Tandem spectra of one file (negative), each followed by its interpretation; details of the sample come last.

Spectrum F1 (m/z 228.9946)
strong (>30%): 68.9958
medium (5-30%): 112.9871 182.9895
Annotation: Ion formula probably C4H3F6O4-. Confidence 0.84. Elutes at 19.1 min. Energy setting: 53.
Peak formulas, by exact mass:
- 68.9958 CF3-
- 182.9895 C3HF6O2- (loss of CH2O2)

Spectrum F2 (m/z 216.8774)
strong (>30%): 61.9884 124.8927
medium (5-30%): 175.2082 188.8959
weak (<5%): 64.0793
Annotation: Reads as inorganic or metal-containing ion. Confidence 0.80. Elutes at 19.1 min. Energy setting: 53.

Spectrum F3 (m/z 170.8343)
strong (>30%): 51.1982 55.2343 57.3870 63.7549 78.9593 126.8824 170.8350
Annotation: Reads as inorganic or metal-containing ion. This scan alone may not settle the call. Confidence 0.78. Elutes at 19.1 min. Energy setting: 53.

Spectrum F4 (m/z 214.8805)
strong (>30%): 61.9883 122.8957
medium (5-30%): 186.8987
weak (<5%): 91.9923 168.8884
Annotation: Reads as inorganic or metal-containing ion. Confidence 0.80. Elutes at 19.2 min. Energy setting: 53.

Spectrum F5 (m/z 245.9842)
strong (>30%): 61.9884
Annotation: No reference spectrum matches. Tentative formulas, best first: C4H9NO7PS- 0.24. Elutes at 19.2 min. Energy setting: 53.

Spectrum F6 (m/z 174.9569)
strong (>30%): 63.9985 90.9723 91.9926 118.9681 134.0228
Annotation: Reads as inorganic or metal-containing ion. This scan alone may not settle the call. Confidence 0.78. Elutes at 19.2 min. Energy setting: 53.

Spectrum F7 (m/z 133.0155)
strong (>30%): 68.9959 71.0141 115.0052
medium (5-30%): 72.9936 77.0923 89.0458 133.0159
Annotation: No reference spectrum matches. No formula scored well. Losses from the precursor: H2O to 115.0052. By mass alone: 72.9936 C2HO3-, 71.0141 C3H3O2-. The spectrum may be mixed. Elutes at 19.2 min. Energy setting: 53.

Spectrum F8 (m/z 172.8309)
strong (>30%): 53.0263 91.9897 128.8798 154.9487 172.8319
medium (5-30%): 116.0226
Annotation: Reads as inorganic or metal-containing ion. This scan alone may not settle the call. Confidence 0.78. Elutes at 19.2 min. Energy setting: 53.

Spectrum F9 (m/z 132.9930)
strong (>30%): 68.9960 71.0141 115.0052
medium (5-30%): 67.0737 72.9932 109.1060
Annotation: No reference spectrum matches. No formula scored well. By mass alone: 71.0141 C3H3O2-. The spectrum may be mixed. Elutes at 19.3 min. Energy setting: 53.

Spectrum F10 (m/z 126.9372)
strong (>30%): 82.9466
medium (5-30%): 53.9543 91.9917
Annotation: Reads as inorganic or metal-containing ion. This scan alone may not settle the call. Confidence 0.78. Elutes at 19.3 min. Energy setting: 53.

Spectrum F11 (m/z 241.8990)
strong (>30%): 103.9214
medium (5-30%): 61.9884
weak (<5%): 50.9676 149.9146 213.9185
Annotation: Reads as inorganic or metal-containing ion. Confidence 0.80. Elutes at 19.3 min. Energy setting: 53.

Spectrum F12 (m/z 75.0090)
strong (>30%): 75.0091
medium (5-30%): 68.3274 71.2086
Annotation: The ion is C2H3O3-. This scan alone may not settle the call. Elutes at 19.3 min. Energy setting: 53.

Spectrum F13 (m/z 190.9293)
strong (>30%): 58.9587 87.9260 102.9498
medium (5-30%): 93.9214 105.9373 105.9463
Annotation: Reads as inorganic or metal-containing ion. Confidence 0.80. Elutes at 19.4 min. Energy setting: 53.

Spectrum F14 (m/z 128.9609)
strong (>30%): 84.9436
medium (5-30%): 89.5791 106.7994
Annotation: Reads as inorganic or metal-containing ion. This scan alone may not settle the call. Confidence 0.78. The spectrum may be mixed. Elutes at 19.4 min. Energy setting: 53.

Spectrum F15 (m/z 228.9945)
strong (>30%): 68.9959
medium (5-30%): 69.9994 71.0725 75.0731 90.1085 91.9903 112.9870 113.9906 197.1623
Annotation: Ion formula probably C4H3F6O4-. This scan alone may not settle the call. Confidence 0.82. Elutes at 19.4 min. Energy setting: 53.
Peak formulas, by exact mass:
- 68.9959 CF3-

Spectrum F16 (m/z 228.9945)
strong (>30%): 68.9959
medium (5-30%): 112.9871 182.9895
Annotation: Ion formula probably C4H3F6O4-. Confidence 0.84. Elutes at 19.5 min. Energy setting: 53.
Peak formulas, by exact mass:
- 68.9959 CF3-
- 182.9895 C3HF6O2- (loss of CH2O2)

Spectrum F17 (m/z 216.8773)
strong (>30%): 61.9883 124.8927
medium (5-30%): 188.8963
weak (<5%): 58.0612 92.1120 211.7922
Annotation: Reads as inorganic or metal-containing ion. Confidence 0.80. Elutes at 19.5 min. Energy setting: 53.

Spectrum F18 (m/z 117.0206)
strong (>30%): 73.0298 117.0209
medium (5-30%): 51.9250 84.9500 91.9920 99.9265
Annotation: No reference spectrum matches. No formula scored well. Losses from the precursor: CO2 to 73.0298. By mass alone: 73.0298 C3H5O2-. Elutes at 19.5 min. Energy setting: 53.

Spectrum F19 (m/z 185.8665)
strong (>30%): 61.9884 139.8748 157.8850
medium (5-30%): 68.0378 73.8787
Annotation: Reads as inorganic or metal-containing ion. This scan alone may not settle the call. Confidence 0.78. Elutes at 19.5 min. Energy setting: 53.

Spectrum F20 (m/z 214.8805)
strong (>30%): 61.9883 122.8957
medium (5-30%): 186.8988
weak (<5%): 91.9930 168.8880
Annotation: Reads as inorganic or metal-containing ion. Confidence 0.80. Elutes at 19.6 min. Energy setting: 53.

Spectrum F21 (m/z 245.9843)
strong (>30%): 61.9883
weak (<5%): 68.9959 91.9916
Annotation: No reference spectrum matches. Tentative formulas, best first: C4H9NO7PS- 0.60. Elutes at 19.6 min. Energy setting: 53.

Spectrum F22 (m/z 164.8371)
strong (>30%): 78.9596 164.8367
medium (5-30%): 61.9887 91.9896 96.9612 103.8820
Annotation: Reads as inorganic or metal-containing ion. This scan alone may not settle the call. Confidence 0.78. Elutes at 19.6 min. Energy setting: 53.

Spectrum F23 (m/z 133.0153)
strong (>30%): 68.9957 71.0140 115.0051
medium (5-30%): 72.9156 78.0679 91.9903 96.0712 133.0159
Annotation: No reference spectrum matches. No formula scored well. Losses from the precursor: H2O to 115.0051. By mass alone: 71.0140 C3H3O2-. The spectrum may be mixed. Elutes at 19.6 min. Energy setting: 53.

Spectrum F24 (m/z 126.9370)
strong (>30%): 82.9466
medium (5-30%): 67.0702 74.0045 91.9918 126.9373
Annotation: Ion formula probably C2HCl2O2-. Confidence 0.54. Elutes at 19.7 min. Energy setting: 53.
Peak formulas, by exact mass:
- 82.9466 CHCl2- (loss of CO2)
- 126.9373 C2HCl2O2- precursor
Structure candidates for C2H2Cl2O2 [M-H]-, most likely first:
- Dichloroacetic acid, O=C(O)C(Cl)Cl: 0.12
- 2,2-dichloroethene-1,1-diol, OC(O)=C(Cl)Cl: 0.04
- something else: 0.84

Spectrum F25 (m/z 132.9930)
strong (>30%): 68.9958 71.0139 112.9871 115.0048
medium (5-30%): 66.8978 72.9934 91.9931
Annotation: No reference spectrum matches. No formula scored well. Losses from the precursor: HF to 112.9871. By mass alone: 71.0139 C3H3O2-. The spectrum may be mixed. Elutes at 19.7 min. Energy setting: 53.

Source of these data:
Sample origin: Mus musculus
Acquired on: Thermo Q Exactive Orbitrap
Study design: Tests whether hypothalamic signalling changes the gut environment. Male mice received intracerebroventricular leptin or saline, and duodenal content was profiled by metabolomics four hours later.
This injection: time: 4 h after injection; treatment: intracerebroventricular leptin; dose: 3 µg per mouse; material: duodenum intestinal content; treatment group: Leptin
Dataset: Rapid modulation of gut microbiota composition by hypothalamic circuits in mice
